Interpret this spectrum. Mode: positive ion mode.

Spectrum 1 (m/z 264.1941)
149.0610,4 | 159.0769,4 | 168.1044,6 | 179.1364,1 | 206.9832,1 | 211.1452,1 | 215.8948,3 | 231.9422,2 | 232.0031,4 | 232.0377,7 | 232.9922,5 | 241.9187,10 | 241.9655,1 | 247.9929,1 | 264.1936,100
Ion formula C14H27NNaO2+; adduct and structure open. This ion alone may not settle the call. It comes off at 14.2 min.

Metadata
Organism: Mus musculus
MS platform: 6545 Q-TOF LC/MS
Run details: treatment: untreated control; latitude and longitude as deposited: 40.00 N, 83.02 W; material: bronchoalveolar lavage fluid; extract: chloroform-methanol-water (1:3:1); health: healthy
Dataset: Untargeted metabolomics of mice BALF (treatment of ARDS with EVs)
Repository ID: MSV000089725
